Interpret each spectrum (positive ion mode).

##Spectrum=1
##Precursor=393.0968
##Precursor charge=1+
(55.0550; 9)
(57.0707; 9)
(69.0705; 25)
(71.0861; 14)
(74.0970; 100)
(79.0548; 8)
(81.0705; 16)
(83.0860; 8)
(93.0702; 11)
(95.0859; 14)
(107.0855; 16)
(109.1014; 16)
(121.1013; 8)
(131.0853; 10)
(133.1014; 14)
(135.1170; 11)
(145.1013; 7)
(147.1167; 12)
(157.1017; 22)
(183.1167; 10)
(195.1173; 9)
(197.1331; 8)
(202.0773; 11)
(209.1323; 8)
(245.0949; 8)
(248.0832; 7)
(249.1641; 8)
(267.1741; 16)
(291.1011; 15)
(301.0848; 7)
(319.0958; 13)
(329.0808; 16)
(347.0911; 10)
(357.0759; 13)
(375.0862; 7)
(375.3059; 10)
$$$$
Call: Composition C22H17O7+; not identified further. A better scan would help confirm this. Retention 7.3 min.

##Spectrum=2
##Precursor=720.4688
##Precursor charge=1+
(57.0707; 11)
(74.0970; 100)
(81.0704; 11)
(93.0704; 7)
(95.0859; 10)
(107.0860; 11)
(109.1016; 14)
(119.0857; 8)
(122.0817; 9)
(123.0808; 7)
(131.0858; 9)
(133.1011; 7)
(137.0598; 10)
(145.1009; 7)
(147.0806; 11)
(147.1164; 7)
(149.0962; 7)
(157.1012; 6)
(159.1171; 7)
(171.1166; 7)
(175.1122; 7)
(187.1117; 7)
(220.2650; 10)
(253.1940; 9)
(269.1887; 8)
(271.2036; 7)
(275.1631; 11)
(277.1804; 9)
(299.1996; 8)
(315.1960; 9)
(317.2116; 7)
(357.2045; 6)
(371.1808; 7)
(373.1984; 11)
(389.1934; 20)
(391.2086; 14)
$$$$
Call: Small ions: 171.1166 C13H15+, 157.1012 C12H13+, 149.0962 C10H13O+, 137.0598 C8H9O2+, 131.0858 C10H11+, 123.0808 C8H11O+, 122.0817 C4H12NO3+, 119.0857 C9H11+, 109.1016 C8H13+, 107.0860 C8H11+, 95.0859 C7H11+, 93.0704 C7H9+, 81.0704 C6H9+. No formula scored well. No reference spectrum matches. Retention 7.3 min.

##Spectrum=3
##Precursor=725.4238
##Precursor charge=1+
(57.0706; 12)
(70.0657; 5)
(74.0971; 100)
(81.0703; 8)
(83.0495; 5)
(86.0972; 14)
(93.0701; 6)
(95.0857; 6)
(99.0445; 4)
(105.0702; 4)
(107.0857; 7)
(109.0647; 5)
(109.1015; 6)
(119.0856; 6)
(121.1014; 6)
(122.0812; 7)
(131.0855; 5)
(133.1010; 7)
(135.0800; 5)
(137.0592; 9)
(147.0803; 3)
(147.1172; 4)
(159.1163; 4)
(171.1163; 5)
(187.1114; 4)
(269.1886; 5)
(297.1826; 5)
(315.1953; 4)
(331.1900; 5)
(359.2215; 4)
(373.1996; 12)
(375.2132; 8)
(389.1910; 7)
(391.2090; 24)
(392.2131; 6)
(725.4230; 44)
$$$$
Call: Small ions: 122.0812 C4H12NO3+, 119.0856 C9H11+, 109.1015 C8H13+, 109.0647 C7H9O+, 107.0857 C8H11+, 95.0857 C7H11+, 93.0701 C7H9+, 81.0703 C6H9+. No formula scored well. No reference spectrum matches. Retention 7.3 min.

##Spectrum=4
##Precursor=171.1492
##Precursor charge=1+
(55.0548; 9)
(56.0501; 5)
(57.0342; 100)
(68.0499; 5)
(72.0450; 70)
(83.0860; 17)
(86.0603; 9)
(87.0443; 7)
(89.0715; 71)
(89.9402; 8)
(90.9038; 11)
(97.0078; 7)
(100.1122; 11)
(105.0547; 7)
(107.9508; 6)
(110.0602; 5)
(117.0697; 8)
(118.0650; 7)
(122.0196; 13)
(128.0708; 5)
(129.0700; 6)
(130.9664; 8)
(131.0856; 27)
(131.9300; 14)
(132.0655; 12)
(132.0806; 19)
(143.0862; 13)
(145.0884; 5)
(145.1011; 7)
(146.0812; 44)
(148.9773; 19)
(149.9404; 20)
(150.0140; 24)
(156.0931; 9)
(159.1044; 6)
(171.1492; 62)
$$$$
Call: C9H19N2O+; most likely C9H18N2O as [M+H]+. No structure assigned. Retention 7.3 min.
Peak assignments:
  171.1492 = precursor
  100.1122 = C6H14N+
  89.0715 = C3H9N2O+
  86.0603 = C4H8NO+
  83.0860 = C6H11+
  72.0450 = C3H6NO+
  68.0499 = C4H6N+
  57.0342 = C3H5O+
  56.0501 = C3H6N+
  55.0548 = C4H7+

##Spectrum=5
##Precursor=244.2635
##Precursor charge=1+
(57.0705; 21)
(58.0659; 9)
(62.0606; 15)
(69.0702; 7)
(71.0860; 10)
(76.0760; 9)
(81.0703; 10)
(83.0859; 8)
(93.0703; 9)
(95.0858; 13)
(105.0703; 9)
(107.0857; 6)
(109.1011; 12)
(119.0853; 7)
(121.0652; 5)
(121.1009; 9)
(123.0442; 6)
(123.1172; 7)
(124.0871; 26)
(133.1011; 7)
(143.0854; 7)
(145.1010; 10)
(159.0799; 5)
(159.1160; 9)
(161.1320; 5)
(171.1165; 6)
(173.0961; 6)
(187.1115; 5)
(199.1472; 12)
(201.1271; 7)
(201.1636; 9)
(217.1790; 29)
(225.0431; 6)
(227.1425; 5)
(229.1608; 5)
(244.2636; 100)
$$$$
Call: Tentative composition C15H34NO+. Retention 7.3 min.

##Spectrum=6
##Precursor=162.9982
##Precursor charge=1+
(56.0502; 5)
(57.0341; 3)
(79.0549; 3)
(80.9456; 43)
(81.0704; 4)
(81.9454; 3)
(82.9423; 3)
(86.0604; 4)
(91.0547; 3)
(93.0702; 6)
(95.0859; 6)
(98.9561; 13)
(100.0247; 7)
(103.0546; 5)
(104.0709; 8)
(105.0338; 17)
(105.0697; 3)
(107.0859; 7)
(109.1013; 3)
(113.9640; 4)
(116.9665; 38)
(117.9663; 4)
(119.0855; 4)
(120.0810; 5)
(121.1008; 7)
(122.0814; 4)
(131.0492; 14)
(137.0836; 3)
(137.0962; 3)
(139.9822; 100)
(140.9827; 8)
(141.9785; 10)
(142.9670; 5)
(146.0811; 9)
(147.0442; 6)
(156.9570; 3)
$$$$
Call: Likely inorganic or metal-containing ion. Retention 7.4 min.

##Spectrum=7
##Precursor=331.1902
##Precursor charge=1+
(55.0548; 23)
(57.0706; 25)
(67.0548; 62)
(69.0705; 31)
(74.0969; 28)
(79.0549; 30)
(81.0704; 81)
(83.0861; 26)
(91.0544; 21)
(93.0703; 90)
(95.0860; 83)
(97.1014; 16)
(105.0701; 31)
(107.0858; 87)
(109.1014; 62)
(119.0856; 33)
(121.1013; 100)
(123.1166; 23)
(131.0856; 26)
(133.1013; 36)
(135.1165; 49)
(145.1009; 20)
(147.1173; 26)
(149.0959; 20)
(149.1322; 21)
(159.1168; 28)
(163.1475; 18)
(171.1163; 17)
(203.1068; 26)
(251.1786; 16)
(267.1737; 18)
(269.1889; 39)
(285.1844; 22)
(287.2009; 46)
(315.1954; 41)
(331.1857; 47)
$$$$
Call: Composition C20H27O4+; not identified further. A better scan would help confirm this. Retention 7.4 min.
Peak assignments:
  287.2009 = C19H27O2+
  285.1844 = C19H25O2+
  267.1737 = C19H23O+
  203.1068 = C13H15O2+
  171.1163 = C13H15+
  163.1475 = C12H19+
  149.1322 = C11H17+
  149.0959 = C10H13O+
  131.0856 = C10H11+
  119.0856 = C9H11+
  109.1014 = C8H13+
  107.0858 = C8H11+
  105.0701 = C8H9+
  97.1014 = C7H13+
  95.0860 = C7H11+
  93.0703 = C7H9+
  91.0544 = C7H7+
  83.0861 = C6H11+
  81.0704 = C6H9+
  79.0549 = C6H7+
  69.0705 = C5H9+
  67.0548 = C5H7+
  57.0706 = C4H9+
  55.0548 = C4H7+

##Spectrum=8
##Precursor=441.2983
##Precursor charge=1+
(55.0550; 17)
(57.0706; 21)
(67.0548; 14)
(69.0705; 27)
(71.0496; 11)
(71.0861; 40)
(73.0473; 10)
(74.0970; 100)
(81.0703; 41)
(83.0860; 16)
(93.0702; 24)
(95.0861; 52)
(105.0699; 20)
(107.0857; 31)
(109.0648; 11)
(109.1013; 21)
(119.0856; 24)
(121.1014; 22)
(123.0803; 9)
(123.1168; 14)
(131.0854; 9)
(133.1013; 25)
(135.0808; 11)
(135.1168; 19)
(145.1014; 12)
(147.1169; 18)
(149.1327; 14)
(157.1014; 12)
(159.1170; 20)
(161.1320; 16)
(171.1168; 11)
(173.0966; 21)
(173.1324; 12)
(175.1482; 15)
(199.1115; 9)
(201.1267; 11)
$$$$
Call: Tentative composition C28H41O4+. A better scan would help confirm this. Retention 7.4 min.
Peak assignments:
  201.1267 = C14H17O+
  199.1115 = C14H15O+
  175.1482 = C13H19+
  173.1324 = C13H17+
  173.0966 = C12H13O+
  171.1168 = C13H15+
  161.1320 = C12H17+
  157.1014 = C12H13+
  149.1327 = C11H17+
  135.0808 = C9H11O+
  131.0854 = C10H11+
  123.0803 = C8H11O+
  119.0856 = C9H11+
  109.1013 = C8H13+
  109.0648 = C7H9O+
  107.0857 = C8H11+
  105.0699 = C8H9+
  95.0861 = C7H11+
  93.0702 = C7H9+
  83.0860 = C6H11+
  81.0703 = C6H9+
  71.0861 = C5H11+
  71.0496 = C4H7O+
  69.0705 = C5H9+
  67.0548 = C5H7+
  57.0706 = C4H9+
  55.0550 = C4H7+

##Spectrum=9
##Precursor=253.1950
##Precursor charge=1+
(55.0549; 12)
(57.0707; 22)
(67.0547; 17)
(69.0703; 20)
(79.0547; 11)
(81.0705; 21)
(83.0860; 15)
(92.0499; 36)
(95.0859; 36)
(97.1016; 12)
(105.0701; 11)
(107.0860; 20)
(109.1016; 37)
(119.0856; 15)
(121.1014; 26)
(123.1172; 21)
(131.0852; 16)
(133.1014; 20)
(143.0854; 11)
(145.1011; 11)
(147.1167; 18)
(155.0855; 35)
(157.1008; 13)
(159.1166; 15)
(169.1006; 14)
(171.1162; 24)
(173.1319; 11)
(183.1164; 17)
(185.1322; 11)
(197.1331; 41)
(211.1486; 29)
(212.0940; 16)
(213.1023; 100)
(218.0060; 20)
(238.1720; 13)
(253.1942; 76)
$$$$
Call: Composition C19H25+; not identified further. Retention 7.4 min.
Peak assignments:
  253.1942 = precursor
  238.1720 = C18H22+•
  211.1486 = C16H19+
  197.1331 = C15H17+
  185.1322 = C14H17+
  183.1164 = C14H15+
  173.1319 = C13H17+
  171.1162 = C13H15+
  169.1006 = C13H13+
  157.1008 = C12H13+
  155.0855 = C12H11+
  143.0854 = C11H11+
  131.0852 = C10H11+
  119.0856 = C9H11+
  109.1016 = C8H13+
  107.0860 = C8H11+
  105.0701 = C8H9+
  97.1016 = C7H13+
  95.0859 = C7H11+
  83.0860 = C6H11+
  81.0705 = C6H9+
  79.0547 = C6H7+
  69.0703 = C5H9+
  67.0547 = C5H7+
  57.0707 = C4H9+
  55.0549 = C4H7+

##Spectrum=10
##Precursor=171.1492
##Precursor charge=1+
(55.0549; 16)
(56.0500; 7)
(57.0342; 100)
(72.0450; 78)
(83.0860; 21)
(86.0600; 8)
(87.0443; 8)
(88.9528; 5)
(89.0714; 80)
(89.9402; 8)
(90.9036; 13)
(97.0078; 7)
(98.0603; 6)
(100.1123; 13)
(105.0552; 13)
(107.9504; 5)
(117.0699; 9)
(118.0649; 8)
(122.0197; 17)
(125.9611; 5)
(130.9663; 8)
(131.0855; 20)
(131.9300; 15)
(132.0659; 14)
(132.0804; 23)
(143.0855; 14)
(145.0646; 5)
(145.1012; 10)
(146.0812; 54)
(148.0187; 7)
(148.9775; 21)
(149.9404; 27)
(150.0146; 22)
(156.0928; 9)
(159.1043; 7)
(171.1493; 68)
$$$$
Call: C9H19N2O+; most likely C9H18N2O as [M+H]+. No structure assigned. Retention 7.4 min.
Peak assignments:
  171.1493 = precursor
  100.1123 = C6H14N+
  98.0603 = C5H8NO+
  89.0714 = C3H9N2O+
  86.0600 = C4H8NO+
  83.0860 = C6H11+
  72.0450 = C3H6NO+
  57.0342 = C3H5O+
  56.0500 = C3H6N+
  55.0549 = C4H7+

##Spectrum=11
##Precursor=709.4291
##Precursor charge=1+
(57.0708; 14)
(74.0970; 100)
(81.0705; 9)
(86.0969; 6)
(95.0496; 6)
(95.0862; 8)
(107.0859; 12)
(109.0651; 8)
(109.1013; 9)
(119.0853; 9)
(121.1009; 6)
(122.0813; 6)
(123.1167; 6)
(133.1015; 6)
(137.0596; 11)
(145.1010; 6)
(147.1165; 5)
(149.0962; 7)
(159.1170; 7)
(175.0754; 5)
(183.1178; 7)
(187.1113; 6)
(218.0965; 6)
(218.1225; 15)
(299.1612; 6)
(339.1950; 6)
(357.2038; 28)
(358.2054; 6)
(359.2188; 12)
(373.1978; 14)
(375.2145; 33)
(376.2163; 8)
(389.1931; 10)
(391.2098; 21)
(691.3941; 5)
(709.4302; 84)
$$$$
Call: Small ions: 149.0962 C10H13O+, 122.0813 C4H12NO3+, 119.0853 C9H11+, 109.1013 C8H13+, 109.0651 C7H9O+, 107.0859 C8H11+, 95.0496 C6H7O+, 86.0969 C5H12N+. No formula scored well. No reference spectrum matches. Retention 7.4 min.

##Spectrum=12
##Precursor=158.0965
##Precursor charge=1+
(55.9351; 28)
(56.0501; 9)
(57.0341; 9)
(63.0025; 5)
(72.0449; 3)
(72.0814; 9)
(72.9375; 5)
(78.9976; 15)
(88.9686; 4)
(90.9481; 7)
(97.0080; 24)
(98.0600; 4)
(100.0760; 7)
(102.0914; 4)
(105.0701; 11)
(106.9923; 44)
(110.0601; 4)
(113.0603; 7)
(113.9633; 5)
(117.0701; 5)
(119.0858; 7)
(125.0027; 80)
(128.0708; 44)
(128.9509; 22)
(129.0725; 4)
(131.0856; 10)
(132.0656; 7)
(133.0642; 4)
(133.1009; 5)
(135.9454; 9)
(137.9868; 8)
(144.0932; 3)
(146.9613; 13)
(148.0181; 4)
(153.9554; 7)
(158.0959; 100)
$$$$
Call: Losses from the precursor: HCN to 131.0856. Small ions: 131.0856 C10H11+, 117.0701 C9H9+, 105.0701 C8H9+. No formula scored well. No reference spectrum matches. Retention 7.5 min.

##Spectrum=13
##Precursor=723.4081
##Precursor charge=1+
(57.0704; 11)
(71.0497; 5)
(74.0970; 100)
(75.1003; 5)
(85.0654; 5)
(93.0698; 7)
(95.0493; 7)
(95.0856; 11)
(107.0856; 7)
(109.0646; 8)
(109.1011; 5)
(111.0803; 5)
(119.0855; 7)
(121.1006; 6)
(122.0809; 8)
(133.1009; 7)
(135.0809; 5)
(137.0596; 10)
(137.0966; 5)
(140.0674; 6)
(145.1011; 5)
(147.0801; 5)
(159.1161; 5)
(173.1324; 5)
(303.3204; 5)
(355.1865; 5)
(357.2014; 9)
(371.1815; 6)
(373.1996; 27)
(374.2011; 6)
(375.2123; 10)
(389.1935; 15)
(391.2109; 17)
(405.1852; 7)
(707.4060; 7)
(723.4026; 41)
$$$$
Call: Small ions: 135.0809 C9H11O+, 122.0809 C4H12NO3+, 119.0855 C9H11+, 109.0646 C7H9O+, 107.0856 C8H11+, 95.0856 C7H11+, 95.0493 C6H7O+, 93.0698 C7H9+, 57.0704 C4H9+. No formula scored well. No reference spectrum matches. Retention 7.5 min.

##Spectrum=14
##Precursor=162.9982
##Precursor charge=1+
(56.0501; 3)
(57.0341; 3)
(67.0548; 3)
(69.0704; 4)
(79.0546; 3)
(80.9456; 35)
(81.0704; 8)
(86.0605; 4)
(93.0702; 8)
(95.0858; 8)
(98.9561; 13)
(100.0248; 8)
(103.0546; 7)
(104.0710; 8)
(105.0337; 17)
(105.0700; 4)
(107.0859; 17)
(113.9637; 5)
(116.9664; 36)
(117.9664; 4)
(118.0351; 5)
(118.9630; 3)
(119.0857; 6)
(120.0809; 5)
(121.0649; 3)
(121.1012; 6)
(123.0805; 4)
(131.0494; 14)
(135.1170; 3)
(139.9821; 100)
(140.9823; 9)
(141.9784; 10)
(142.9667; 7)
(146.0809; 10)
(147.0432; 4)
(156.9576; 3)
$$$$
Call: Likely inorganic or metal-containing ion. A better scan would help confirm this. Retention 7.5 min.

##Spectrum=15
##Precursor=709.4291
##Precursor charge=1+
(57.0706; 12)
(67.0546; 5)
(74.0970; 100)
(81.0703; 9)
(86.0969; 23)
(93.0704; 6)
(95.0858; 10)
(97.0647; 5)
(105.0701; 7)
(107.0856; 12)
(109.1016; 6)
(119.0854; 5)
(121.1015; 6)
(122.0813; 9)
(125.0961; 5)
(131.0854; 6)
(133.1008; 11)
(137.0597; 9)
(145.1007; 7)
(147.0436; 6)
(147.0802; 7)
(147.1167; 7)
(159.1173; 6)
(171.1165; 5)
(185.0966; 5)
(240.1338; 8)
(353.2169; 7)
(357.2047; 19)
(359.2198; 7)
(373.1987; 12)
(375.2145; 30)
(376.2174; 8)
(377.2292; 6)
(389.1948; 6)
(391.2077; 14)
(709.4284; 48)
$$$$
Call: Small ions: 147.0802 C10H11O+, 131.0854 C10H11+, 125.0961 C8H13O+, 122.0813 C4H12NO3+, 119.0854 C9H11+, 109.1016 C8H13+, 107.0856 C8H11+, 105.0701 C8H9+, 95.0858 C7H11+, 93.0704 C7H9+, 86.0969 C5H12N+, 81.0703 C6H9+, 67.0546 C5H7+. Commonly read as 86.0969 (leucine or isoleucine immonium), though other structures fit. No formula scored well. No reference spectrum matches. Retention 7.6 min.

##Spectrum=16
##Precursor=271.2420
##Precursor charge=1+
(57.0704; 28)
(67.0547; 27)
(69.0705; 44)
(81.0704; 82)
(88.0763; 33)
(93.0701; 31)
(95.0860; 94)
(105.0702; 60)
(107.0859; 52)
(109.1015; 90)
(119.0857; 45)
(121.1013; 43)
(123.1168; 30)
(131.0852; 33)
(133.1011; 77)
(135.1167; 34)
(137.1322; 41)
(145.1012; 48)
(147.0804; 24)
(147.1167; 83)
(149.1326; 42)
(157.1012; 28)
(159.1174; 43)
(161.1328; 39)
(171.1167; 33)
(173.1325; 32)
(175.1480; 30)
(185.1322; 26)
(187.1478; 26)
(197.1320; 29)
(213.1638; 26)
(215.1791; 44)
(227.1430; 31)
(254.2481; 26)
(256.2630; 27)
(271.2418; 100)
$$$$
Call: Losses from the precursor: C4H8 to 215.1791. Small ions: 173.1325 C13H17+, 171.1167 C13H15+, 161.1328 C12H17+, 157.1012 C12H13+, 149.1326 C11H17+, 137.1322 C10H17+, 119.0857 C9H11+, 109.1015 C8H13+, 107.0859 C8H11+, 105.0702 C8H9+, 95.0860 C7H11+, 93.0701 C7H9+, 81.0704 C6H9+, 67.0547 C5H7+. No formula scored well. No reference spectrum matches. Retention 7.6 min.

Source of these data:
Source given for the study: environmental samples
Mass spectrometer: Q Exactive HF
Preparation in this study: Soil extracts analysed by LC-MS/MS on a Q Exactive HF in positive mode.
Setting: forest
Method: positive mode LC-MS/MS, Q Exactive HF
Material: forest soil
Title: Tuebingen Forest Soil Meta-Metabolome
Keywords: Soil, Meta-Metabolome
